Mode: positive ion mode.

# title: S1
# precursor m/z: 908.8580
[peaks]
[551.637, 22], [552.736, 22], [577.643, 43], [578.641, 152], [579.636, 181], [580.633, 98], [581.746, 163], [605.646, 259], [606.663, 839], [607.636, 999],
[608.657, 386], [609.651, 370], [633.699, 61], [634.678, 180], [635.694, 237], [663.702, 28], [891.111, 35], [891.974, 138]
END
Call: Ion formula C57H112NO6+; adduct and structure open. What was isolated is the M+2 isotope of that ion. Eluted at 29.1 min.

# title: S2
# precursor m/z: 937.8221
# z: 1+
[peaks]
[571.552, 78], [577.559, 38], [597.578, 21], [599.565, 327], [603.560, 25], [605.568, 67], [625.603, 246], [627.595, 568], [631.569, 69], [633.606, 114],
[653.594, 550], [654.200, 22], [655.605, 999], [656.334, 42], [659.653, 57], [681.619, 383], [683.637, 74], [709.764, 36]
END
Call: Ion C59H110NaO6+, likely [M+Na]+ of C59H110O6; structure open. Class: Glycerolipids. This scan alone may not settle the call. Eluted at 29.1 min.
Annotated peaks: m/z 683.637 C46H83O3+; m/z 655.605 C44H79O3+; m/z 631.569 C41H75O4+; m/z 627.595 C39H79O5+

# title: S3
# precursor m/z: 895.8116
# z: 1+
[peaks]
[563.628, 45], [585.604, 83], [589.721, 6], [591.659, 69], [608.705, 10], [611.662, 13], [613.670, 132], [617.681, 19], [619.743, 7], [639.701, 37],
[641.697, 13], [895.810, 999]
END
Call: Best ion formula, uncertain: C57H108NaO5+. This ion alone may not settle the call. Eluted at 29.4 min.

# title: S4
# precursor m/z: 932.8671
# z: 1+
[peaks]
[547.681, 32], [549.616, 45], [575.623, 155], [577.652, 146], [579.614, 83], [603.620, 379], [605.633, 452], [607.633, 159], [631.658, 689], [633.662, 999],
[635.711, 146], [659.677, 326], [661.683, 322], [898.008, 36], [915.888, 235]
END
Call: Ion formula C59H114NO6+; adduct and structure open. This scan alone may not settle the call. Eluted at 29.2 min.

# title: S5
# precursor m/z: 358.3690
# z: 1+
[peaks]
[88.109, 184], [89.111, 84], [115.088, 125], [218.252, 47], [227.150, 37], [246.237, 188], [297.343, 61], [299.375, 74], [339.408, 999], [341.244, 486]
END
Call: Best ion formula, uncertain: C22H48NO2+. Some main peaks are unassigned, so the spectrum may be mixed. Eluted at 29.1 min.

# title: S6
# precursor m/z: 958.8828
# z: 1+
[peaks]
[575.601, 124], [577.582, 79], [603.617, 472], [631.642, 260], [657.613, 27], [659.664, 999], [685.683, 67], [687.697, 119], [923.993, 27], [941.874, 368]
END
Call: Best ion formula, uncertain: C61H116NO6+. Eluted at 29.1 min.

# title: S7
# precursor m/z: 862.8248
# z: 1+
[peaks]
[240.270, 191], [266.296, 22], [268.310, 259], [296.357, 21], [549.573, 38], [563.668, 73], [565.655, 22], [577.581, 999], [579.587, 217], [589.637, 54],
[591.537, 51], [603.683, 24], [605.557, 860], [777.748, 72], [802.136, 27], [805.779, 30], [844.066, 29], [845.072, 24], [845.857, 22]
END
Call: Best ion formula, uncertain: C55H108NO5+. Eluted at 29.3 min.

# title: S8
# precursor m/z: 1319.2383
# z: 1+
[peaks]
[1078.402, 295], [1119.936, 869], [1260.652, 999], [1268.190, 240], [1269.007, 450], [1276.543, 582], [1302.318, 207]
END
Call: Ion formula C90H160NO4+; adduct and structure open. This ion alone may not settle the call. Some main peaks are unassigned, so the spectrum may be mixed. Eluted at 29.1 min.

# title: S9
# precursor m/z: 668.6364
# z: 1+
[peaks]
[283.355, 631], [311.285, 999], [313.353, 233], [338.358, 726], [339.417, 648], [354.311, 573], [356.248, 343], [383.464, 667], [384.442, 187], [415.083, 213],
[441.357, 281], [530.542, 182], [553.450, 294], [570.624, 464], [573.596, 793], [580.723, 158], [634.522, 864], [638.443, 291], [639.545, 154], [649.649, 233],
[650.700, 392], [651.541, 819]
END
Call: Best ion formula, uncertain: C45H82NO2+. This scan alone may not settle the call. Eluted at 29.1 min.

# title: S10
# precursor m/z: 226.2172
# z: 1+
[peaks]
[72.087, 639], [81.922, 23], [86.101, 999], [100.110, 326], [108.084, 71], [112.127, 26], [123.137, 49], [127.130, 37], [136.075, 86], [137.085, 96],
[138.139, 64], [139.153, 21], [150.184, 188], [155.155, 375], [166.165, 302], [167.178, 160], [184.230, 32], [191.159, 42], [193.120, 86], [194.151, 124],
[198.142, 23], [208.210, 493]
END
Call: Best ion formula, uncertain: C14H28NO+. Some main peaks are unassigned, so the spectrum may be mixed. Eluted at 29.3 min.

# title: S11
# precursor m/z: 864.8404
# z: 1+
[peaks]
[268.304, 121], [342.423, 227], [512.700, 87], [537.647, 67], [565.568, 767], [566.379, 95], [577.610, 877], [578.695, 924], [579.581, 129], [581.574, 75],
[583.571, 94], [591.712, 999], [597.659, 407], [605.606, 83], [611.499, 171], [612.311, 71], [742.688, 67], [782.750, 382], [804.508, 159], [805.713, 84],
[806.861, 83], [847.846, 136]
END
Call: Best ion formula, uncertain: C55H110NO5+. Eluted at 29.4 min.

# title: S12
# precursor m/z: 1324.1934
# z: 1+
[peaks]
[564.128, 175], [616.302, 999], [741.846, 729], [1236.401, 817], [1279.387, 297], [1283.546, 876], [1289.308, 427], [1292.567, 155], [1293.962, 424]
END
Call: Best ion formula, uncertain: C90H156NaO4+. This ion alone may not settle the call. Eluted at 29.1 min.

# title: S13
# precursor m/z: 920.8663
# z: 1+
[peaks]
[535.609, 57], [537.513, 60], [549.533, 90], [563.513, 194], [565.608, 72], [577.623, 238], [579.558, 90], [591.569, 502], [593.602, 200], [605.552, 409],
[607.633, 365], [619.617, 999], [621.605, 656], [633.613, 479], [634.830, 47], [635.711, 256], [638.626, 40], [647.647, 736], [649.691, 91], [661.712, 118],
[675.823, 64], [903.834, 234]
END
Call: Ion formula C58H114NO6+; adduct and structure open. Eluted at 29.4 min.

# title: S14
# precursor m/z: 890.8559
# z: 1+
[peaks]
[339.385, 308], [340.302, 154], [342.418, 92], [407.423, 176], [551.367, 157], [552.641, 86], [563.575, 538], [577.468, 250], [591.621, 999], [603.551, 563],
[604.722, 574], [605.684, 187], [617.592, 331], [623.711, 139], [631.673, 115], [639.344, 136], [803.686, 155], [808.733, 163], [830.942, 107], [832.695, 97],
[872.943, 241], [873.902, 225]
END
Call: Best ion formula, uncertain: C57H112NO5+. Eluted at 29.4 min.

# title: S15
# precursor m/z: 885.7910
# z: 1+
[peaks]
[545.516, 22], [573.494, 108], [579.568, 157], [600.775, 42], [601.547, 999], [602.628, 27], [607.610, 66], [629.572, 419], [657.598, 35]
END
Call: Ion formula C55H106NaO6+; adduct and structure open. This scan alone may not settle the call. Eluted at 29.2 min.

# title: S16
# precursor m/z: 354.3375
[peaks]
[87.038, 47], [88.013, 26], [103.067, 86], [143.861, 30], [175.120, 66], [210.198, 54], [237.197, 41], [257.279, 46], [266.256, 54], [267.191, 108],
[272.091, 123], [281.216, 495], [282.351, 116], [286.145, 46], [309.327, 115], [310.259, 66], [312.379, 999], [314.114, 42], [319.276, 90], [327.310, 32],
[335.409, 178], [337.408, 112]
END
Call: Best ion formula, uncertain: C22H44NO2+. This scan alone may not settle the call. Some main peaks are unassigned, so the spectrum may be mixed. Eluted at 29.4 min.

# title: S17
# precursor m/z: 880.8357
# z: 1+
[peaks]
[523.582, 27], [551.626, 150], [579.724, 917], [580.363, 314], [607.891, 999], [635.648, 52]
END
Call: Best ion formula, uncertain: C55H110NO6+. Some main peaks are unassigned, so the spectrum may be mixed. Eluted at 29.2 min.

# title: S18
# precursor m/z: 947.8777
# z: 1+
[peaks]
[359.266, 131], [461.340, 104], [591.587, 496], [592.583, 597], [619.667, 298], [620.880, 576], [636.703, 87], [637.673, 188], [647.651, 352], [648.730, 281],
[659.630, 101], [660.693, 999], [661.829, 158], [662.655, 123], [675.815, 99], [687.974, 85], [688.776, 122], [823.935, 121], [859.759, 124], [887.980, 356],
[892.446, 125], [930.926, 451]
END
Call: Best ion formula, uncertain: C59H115N2O6+. This ion alone may not settle the call. Eluted at 29.2 min.

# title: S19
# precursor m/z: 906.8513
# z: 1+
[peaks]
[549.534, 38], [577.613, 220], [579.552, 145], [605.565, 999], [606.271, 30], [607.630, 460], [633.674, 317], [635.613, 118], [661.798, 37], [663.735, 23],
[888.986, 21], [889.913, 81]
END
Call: Best ion formula, uncertain: C57H112NO6+. Eluted at 29.2 min.

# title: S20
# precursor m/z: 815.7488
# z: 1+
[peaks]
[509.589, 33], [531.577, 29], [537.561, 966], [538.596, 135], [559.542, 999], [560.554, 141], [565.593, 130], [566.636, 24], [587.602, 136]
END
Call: Best ion formula, uncertain: C51H100NaO5+. This ion alone may not settle the call. Eluted at 29.0 min.

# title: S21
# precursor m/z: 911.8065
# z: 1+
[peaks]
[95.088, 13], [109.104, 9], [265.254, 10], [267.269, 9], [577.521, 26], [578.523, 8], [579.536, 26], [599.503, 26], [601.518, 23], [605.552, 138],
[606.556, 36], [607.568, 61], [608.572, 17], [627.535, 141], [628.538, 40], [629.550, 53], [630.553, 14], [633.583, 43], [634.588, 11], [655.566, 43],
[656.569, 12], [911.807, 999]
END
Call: Ion C57H108NaO6+, likely [M+Na]+ of C57H108O6; structure open. Class: Glycerolipids. Eluted at 29.1 min.
Annotated peaks: m/z 911.807 C57H108NaO6+ precursor; m/z 655.566 C41H76NaO4+; m/z 629.550 C39H74NaO4+; m/z 627.535 C39H72NaO4+; m/z 607.568 C39H75O4+; m/z 605.552 C39H73O4+; m/z 601.518 C37H70NaO4+; m/z 599.503 C37H68NaO4+; m/z 579.536 C37H71O4+; m/z 577.521 C37H69O4+; m/z 267.269 C18H35O+; m/z 265.254 C18H33O+

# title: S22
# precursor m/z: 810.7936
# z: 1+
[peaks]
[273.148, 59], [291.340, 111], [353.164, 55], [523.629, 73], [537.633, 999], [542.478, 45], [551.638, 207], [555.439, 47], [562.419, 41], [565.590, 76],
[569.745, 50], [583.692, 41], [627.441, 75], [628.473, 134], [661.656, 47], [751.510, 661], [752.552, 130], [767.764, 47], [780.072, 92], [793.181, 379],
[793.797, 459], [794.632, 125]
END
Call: Best ion formula, uncertain: C51H104NO5+. This scan alone may not settle the call. Some main peaks are unassigned, so the spectrum may be mixed. Eluted at 29.0 min.

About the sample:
Organism: Homo sapiens
Instrument: LTQ Orbitrap Velos
Sample: treatment: viral protein orf6 plasmid; material: cells; time: 48 h; strain: HEK293T
Project: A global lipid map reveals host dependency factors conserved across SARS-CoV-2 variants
